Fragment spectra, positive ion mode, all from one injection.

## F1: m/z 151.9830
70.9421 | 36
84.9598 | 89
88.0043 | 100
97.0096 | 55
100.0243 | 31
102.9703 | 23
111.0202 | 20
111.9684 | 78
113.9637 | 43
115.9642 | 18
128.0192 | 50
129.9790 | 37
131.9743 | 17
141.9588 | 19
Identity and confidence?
Reads as inorganic or metal-containing ion. This scan alone may not settle the call. RT 8.5 min.

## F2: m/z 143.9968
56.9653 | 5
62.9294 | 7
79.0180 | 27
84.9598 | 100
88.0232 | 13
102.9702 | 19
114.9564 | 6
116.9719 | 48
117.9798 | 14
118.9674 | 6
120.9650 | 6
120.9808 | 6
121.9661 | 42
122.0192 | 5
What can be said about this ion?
Reads as inorganic or metal-containing ion. RT 8.4 min.

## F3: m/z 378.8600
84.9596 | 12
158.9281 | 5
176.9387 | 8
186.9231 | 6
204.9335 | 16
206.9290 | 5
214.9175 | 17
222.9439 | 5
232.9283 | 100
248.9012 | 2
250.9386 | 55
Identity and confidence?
Reads as inorganic or metal-containing ion. RT 8.5 min.

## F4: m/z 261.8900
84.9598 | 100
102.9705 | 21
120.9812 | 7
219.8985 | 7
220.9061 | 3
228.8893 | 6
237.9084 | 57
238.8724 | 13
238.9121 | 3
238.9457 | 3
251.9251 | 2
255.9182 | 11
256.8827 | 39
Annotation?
Reads as inorganic or metal-containing ion. RT 8.6 min.

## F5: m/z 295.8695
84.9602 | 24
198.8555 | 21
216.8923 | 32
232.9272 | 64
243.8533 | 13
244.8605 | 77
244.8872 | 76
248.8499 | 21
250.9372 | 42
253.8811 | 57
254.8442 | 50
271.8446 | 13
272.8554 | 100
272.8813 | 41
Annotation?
Reads as inorganic or metal-containing ion. RT 8.6 min.

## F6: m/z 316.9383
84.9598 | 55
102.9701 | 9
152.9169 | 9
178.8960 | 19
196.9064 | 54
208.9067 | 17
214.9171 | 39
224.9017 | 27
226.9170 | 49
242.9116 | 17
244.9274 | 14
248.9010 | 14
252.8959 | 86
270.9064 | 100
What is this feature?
Reads as inorganic or metal-containing ion. RT 8.4 min.

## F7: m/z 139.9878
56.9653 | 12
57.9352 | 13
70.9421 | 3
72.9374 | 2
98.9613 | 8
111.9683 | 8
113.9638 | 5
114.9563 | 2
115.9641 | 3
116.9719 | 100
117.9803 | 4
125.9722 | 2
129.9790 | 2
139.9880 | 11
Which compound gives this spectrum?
Reads as inorganic or metal-containing ion. RT 8.4 min.

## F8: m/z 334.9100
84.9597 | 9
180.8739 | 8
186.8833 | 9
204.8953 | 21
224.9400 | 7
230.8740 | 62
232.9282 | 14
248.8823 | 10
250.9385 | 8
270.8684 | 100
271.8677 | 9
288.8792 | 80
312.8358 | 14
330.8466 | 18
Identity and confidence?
Reads as inorganic or metal-containing ion. RT 8.4 min.

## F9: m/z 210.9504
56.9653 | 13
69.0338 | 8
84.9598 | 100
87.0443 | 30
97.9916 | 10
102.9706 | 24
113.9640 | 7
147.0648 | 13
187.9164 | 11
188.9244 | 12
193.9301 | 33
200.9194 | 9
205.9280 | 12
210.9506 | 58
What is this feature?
Reads as inorganic or metal-containing ion. RT 8.5 min.

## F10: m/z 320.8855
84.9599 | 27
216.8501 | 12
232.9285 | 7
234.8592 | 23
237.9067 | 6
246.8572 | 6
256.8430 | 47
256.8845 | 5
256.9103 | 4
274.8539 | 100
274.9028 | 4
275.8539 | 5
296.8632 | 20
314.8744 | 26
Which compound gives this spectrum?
Reads as inorganic or metal-containing ion. RT 8.4 min.

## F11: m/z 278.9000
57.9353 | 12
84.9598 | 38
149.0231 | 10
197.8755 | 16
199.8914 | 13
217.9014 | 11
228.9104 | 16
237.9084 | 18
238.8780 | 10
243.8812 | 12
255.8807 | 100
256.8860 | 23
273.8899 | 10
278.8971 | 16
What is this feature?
Reads as inorganic or metal-containing ion. RT 8.4 min.

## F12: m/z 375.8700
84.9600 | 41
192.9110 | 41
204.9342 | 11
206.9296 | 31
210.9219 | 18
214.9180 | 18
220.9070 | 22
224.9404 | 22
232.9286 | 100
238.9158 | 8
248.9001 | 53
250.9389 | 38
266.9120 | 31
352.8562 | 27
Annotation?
Reads as inorganic or metal-containing ion. RT 8.5 min.

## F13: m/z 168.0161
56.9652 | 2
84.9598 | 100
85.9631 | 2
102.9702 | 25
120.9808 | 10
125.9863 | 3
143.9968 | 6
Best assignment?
Reads as inorganic or metal-containing ion. RT 8.4 min.

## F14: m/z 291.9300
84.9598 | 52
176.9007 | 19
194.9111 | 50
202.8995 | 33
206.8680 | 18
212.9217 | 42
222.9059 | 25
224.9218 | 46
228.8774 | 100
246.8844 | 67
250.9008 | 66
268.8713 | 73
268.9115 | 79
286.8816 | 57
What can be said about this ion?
Reads as inorganic or metal-containing ion. RT 8.4 min.

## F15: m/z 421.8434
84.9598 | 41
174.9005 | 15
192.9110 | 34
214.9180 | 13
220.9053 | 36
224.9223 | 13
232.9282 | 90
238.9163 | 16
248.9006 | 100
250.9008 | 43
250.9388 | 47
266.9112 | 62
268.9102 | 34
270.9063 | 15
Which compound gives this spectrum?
Reads as inorganic or metal-containing ion. RT 8.4 min.

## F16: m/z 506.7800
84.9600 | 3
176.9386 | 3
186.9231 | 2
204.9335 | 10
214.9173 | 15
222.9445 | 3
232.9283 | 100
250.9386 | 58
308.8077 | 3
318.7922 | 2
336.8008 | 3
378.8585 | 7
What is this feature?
Reads as inorganic or metal-containing ion. RT 8.7 min.

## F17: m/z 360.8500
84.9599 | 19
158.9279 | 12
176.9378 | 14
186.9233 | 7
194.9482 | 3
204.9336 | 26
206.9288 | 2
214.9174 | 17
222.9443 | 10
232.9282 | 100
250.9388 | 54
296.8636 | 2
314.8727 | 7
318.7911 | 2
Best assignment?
Reads as inorganic or metal-containing ion. RT 8.6 min.

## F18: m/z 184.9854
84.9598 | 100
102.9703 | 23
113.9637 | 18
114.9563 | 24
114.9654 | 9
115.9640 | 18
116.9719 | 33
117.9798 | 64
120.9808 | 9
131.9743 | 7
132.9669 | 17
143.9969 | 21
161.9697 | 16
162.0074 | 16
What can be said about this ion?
Reads as inorganic or metal-containing ion. RT 8.5 min.

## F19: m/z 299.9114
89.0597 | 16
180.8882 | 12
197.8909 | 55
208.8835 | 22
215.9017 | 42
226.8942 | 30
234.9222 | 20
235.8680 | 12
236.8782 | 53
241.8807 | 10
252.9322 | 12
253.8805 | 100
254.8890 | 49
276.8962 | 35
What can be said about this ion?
Reads as inorganic or metal-containing ion. RT 8.4 min.

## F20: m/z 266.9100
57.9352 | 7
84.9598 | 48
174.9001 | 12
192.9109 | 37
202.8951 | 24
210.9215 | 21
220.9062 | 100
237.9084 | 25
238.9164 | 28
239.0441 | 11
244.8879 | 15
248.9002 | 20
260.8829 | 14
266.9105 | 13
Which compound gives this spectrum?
Tentative composition C4H5BrNaO7+. RT 8.4 min.
Annotated peaks: 174.9001 C2HBrNaO3+ (loss of C2H4O4); 192.9109 C2H3BrNaO4+ (loss of C2H2O3); 202.8951 C3HBrNaO4+ (loss of CH2O2 + H2O); 210.9215 C2H5BrNaO5+ (loss of C2O2); 220.9062 C3H3BrNaO5+ (loss of CH2O2); 238.9164 C3H5BrNaO6+ (loss of CO); 248.9002 C4H3BrNaO6+ (loss of H2O); 266.9105 precursor

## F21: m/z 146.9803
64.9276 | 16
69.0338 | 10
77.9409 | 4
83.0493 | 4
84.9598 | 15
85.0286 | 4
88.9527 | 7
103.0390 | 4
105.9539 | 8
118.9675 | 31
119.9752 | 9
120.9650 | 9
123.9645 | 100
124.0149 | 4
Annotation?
Reads as inorganic or metal-containing ion. RT 8.4 min.

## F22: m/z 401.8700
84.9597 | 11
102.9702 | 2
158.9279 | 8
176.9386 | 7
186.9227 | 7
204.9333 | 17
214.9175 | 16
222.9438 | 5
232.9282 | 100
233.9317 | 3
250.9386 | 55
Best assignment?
Reads as inorganic or metal-containing ion. RT 8.5 min.

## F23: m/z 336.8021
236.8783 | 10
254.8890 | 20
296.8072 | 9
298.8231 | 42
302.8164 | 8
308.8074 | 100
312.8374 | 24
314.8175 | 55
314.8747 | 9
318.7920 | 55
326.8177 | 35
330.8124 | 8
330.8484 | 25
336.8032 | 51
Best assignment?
Reads as inorganic or metal-containing ion. RT 8.6 min.

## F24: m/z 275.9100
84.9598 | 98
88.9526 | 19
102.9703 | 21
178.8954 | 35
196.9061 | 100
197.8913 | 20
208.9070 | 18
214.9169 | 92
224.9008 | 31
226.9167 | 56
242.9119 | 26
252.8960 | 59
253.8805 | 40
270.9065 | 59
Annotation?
Reads as inorganic or metal-containing ion. RT 8.4 min.

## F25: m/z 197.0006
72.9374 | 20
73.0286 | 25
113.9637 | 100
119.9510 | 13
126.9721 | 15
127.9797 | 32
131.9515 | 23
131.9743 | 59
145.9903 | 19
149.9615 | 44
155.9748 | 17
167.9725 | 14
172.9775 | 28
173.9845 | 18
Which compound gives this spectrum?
Reads as inorganic or metal-containing ion. RT 8.7 min.

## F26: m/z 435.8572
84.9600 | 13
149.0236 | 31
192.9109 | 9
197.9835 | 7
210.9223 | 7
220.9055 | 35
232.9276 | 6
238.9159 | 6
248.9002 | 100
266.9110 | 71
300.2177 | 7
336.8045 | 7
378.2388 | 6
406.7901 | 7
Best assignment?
Reads as inorganic or metal-containing ion. RT 8.6 min.

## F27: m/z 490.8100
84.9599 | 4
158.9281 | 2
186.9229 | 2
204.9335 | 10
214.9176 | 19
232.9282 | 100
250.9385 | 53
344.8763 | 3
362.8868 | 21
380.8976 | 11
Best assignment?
Reads as inorganic or metal-containing ion. RT 8.5 min.

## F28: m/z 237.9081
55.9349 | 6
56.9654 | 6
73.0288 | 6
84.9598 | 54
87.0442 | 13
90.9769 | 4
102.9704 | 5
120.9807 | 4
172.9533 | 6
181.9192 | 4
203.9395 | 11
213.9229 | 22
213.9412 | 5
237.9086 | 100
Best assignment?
Reads as inorganic or metal-containing ion. RT 8.6 min.

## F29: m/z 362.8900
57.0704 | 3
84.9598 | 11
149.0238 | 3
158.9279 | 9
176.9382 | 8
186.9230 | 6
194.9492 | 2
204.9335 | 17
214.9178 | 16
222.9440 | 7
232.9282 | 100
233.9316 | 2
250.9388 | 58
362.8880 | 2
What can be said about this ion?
Reads as inorganic or metal-containing ion. RT 8.5 min.

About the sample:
Source given for the study: environmental samples
MS platform: Q Exactive
Study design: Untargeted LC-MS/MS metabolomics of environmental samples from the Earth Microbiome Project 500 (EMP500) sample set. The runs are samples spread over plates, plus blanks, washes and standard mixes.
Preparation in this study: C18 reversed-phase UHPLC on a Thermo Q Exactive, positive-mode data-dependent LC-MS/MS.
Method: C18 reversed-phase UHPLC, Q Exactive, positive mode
Title: EMP 500 Metabolomics
Repository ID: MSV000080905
